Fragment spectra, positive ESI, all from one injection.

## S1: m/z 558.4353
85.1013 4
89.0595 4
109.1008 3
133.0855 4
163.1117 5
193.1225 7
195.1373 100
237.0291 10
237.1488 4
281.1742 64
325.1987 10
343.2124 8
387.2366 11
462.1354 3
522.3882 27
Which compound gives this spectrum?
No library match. Tentative formulas, best first: C31H60NO7+ 0.78. Assuming C31H60NO7+: fragments: 387.2366 C20H35O7+, 281.1742 C16H25O4+, 195.1373 C12H19O2+, 193.1225 C12H17O2+, 163.1117 C11H15O+, 85.1013 C6H13+. Eluted at 11.3 min.

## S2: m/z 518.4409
73.0644 3
95.0846 5 C7H11+
109.1002 6 C8H13+
151.1476 55 C11H19+
169.1578 8 C11H21O+
215.1640 4
241.1791 100 C14H25O3+
482.3575 3
Best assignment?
Best ion formula, uncertain: C29H60NO6+. (p = 0.60). Eluted at 11.3 min.

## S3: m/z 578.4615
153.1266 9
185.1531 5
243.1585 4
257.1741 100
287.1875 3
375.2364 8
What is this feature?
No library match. Tentative formulas, best first: C31H64NO8+ 0.65. Assuming C31H64NO8+: peaks explained: 257.1741 C14H25O4+, 185.1531 C11H21O2+, 153.1266 C10H17O+. Eluted at 11.4 min.

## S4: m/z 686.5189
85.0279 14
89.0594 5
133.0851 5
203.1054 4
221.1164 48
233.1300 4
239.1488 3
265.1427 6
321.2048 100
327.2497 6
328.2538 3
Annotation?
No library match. Tentative formulas, best first: C38H72NO9+ 0.66. The first would be C38H71NO9 as [M+H]+. Assuming C38H72NO9+: main product ions: 321.2048 C19H29O4+, 265.1427 C15H21O4+, 221.1164 C13H17O3+, 85.0279 C4H5O2+. Eluted at 11.4 min.

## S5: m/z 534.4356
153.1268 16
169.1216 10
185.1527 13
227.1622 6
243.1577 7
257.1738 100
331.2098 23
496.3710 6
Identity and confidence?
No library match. Tentative formulas, best first: C29H60NO7+ 0.47. Small ions: 169.1216 C10H17O2+, 153.1268 C10H17O+. Eluted at 11.4 min.

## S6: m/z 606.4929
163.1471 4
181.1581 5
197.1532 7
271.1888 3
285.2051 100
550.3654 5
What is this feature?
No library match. Tentative formulas, best first: C33H68NO8+ 0.75. Assuming C33H68NO8+: fragments: 285.2051 C16H29O4+, 197.1532 C12H21O2+, 181.1581 C12H21O+. Eluted at 11.8 min.

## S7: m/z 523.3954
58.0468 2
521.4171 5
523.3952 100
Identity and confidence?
The ion is C29H56NaO6+. A better scan would help confirm this. Eluted at 12.0 min.

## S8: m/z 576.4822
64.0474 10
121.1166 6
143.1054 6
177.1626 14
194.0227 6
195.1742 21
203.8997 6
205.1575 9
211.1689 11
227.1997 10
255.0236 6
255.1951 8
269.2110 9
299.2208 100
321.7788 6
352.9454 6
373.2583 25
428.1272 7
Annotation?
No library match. Tentative formulas, best first: C32H66NO7+ 0.61. Assuming C32H66NO7+: fragments: 299.2208 C17H31O4+, 269.2110 C16H29O3+, 255.1951 C15H27O3+, 227.1997 C14H27O2+, 211.1689 C13H23O2+, 205.1575 C14H21O+, 195.1742 C13H23O+, 177.1626 C13H21+, 143.1054 C8H15O2+. Eluted at 12.0 min.

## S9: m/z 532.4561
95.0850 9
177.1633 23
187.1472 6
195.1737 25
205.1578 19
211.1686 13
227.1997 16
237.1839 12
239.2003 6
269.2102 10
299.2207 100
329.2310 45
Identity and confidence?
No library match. Tentative formulas, best first: C30H62NO6+ 0.34. Small ions: 95.0850 C7H11+. Eluted at 12.1 min.

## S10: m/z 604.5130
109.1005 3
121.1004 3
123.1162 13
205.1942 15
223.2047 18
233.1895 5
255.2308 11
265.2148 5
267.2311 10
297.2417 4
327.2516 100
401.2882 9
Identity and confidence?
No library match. Tentative formulas, best first: C34H70NO7+ 0.89. The first would be C34H66O7 as [M+NH4]+. Assuming C34H70NO7+: fragment formulas: 327.2516 C19H35O4+, 297.2417 C18H33O3+, 267.2311 C17H31O2+, 265.2148 C17H29O2+, 255.2308 C16H31O2+, 233.1895 C16H25O+, 223.2047 C15H27O+, 205.1942 C15H25+, 123.1162 C9H15+. Eluted at 12.7 min.

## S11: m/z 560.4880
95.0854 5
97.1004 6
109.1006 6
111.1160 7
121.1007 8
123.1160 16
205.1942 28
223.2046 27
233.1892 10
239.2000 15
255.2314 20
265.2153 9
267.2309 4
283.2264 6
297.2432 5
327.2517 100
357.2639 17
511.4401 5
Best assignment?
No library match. Tentative formulas, best first: C32H66NO6+ 0.43. Small ions: 123.1160 C9H15+, 121.1007 C9H13+, 111.1160 C8H15+, 109.1006 C8H13+, 97.1004 C7H13+, 95.0854 C7H11+. Eluted at 12.9 min.

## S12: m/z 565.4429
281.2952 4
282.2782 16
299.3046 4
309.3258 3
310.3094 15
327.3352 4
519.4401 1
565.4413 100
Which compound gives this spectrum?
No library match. No confident formula. Eluted at 13.2 min.

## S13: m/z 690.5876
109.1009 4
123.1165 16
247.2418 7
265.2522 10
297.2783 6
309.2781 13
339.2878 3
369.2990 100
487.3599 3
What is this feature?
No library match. Tentative formulas, best first: C39H80NO8+ 0.81. Assuming C39H80NO8+: assigned ions: 369.2990 C22H41O4+, 309.2781 C20H37O2+, 297.2783 C19H37O2+, 265.2522 C18H33O+, 247.2418 C18H31+, 123.1165 C9H15+. Eluted at 13.8 min.

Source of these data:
Source given for the study: environmental samples
Mass spectrometer: Q Exactive
Run details: material: deep seawater dissolved organic matter; setting: GOSHIP cruise, Pacific, deep water (>500 m)
Dataset: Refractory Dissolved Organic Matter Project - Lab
Keywords: dissolved organic matter
Repository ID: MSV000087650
